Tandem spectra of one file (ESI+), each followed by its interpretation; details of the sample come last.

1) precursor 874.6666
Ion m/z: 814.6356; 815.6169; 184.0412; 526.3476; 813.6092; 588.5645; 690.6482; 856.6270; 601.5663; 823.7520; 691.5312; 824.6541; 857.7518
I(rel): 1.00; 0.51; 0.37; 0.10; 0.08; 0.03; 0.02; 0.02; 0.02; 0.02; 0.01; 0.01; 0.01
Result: Tentative composition C52H93NO7P+. A better scan would help confirm this. Some main peaks are unassigned, so the spectrum may be mixed. It comes off at 1378 s.

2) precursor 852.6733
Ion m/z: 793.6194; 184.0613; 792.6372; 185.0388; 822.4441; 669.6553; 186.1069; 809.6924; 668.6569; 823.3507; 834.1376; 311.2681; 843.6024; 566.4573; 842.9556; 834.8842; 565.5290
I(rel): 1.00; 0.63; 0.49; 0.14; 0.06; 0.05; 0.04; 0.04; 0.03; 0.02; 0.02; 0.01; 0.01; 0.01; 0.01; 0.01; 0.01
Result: Tentative composition C50H93NO7P+. The selected precursor is its M+2 isotope peak. Estimated probability 0.74. It comes off at 1379 s.

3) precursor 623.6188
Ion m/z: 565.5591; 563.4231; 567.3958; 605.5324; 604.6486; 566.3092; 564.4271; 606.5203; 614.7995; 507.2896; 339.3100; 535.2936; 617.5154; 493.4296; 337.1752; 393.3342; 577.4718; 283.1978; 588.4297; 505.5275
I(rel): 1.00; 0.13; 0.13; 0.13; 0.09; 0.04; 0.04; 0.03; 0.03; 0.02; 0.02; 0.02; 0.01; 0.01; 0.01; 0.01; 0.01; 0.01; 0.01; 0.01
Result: Likely inorganic or metal-containing ion. A better scan would help confirm this. Estimated probability 0.78. It comes off at 1373 s.

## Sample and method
Source: Homo sapiens
Mass spectrometer: LTQ Velos ETD
Sample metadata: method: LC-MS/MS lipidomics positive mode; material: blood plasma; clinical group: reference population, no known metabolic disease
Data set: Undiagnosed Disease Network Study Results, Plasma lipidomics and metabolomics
